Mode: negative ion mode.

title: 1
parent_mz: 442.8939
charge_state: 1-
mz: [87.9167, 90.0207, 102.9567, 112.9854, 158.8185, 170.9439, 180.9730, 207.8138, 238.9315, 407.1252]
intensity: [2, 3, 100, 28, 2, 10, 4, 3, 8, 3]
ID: Likely inorganic or metal-containing ion. Observed at 8.3 min. Energy setting: 30.

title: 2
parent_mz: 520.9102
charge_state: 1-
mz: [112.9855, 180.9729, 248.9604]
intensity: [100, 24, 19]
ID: Likely inorganic or metal-containing ion. Observed at 8.3 min. Energy setting: 30.

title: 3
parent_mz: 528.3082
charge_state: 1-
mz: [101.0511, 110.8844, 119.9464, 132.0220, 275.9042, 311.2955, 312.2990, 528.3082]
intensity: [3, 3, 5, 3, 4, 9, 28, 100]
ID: Tentative composition C28H47O7S-. The selected precursor is its M+1 isotope peak. Observed at 8.4 min. Energy setting: 30.

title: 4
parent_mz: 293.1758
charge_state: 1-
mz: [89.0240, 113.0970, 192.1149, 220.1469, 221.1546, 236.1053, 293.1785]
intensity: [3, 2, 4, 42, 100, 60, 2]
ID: Formula candidates: C17H25O4-, score 0.89. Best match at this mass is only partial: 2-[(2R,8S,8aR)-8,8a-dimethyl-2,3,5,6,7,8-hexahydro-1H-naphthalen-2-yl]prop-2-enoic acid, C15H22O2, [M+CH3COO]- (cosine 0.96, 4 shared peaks). Observed at 8.3 min. Energy setting: 30.

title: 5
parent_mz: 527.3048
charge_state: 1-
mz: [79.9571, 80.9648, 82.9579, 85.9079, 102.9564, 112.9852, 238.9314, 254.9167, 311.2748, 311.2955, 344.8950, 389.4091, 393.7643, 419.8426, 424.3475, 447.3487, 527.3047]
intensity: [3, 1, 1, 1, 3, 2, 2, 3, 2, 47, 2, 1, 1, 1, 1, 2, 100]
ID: Formula candidates: C28H47O7S-, score 0.21. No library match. Observed at 8.4 min. Energy setting: 30.

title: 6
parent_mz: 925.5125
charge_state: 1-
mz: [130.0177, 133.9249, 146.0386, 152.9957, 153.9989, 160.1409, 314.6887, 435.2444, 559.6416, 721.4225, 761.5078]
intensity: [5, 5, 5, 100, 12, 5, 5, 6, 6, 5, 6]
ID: Likely DLCL 36:4, CCCCCC=CC=CCCCCCCCCC(=O)OCC(O)COP(=O)(O)OCC(O)COP(=O)(O)OCC(O)COC(=O)CCCCCCCCC=CC=CCCCCC or a close isomer (C45H82O15P2, [M-H]-). Likely class: Glycerophospholipids. The selected precursor is its M+2 isotope peak. Observed at 8.4 min. Energy setting: 30.

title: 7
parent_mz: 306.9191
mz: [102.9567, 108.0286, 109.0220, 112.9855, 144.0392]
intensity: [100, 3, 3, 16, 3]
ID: Likely inorganic or metal-containing ion. Observed at 8.4 min. Energy setting: 30.

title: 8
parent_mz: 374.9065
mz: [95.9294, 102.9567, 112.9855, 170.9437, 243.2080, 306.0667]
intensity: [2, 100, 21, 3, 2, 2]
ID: Reads as salt cluster ion (C5H5O10ClNa5-). Observed at 8.3 min. Energy setting: 30.

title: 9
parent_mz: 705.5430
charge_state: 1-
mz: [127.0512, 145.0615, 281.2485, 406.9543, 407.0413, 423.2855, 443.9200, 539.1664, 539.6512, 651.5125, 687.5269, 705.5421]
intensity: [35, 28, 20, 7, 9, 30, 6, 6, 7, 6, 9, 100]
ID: Tentative composition C41H73N2O7-. Observed at 8.4 min. Energy setting: 30.
Peak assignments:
127.0512 = C5H7N2O2-
145.0615 = C5H9N2O3-
281.2485 = C18H33O2-
423.2855 = C23H39N2O5-
651.5125 = C41H67N2O4-
705.5421 = C41H73N2O7- (precursor)

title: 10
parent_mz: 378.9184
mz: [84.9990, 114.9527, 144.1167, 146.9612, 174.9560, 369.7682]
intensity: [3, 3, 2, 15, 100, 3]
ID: Likely inorganic or metal-containing ion. Observed at 8.3 min. Energy setting: 30.

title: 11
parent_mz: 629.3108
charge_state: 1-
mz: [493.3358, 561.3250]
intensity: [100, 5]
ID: Formula candidates: C31H50O11P-, score 0.59. If right, neutral C31H51O11P, [M-H]-. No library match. Observed at 8.3 min. Energy setting: 30.

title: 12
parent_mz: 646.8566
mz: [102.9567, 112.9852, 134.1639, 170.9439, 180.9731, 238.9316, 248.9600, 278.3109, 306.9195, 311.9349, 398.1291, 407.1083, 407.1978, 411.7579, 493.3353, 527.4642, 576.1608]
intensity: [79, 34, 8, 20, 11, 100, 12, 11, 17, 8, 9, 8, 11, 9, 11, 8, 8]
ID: Likely inorganic or metal-containing ion. Observed at 8.3 min. Energy setting: 30.

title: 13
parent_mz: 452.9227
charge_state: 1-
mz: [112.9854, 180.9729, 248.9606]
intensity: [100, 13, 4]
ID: Reads as salt cluster ion (C7H7O14Na6-). Observed at 8.4 min. Energy setting: 30.

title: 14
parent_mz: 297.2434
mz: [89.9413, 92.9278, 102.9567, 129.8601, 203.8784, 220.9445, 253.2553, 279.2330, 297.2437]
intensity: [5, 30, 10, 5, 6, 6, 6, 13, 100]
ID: Tentative composition C18H33O3-. Observed at 8.4 min. Energy setting: 30.

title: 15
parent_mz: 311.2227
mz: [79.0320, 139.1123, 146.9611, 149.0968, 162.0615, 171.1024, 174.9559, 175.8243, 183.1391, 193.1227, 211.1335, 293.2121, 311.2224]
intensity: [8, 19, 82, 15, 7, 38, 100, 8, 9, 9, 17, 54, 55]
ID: Tentative composition C18H31O4-. Observed at 8.4 min. Energy setting: 30.

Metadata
Species: Helicoverpa armigera
Acquired on: Thermo Fusion Tribrid Orbitrap
This injection: medium: artificial diet; treatment: artificial diet (control); method: negative mode; time: late response (48 h); material: whole larvae; chromatography: Reversed phase; ACQUITY UPLC HSS T3 (100 x 2.1mm,1.8um)
Dataset: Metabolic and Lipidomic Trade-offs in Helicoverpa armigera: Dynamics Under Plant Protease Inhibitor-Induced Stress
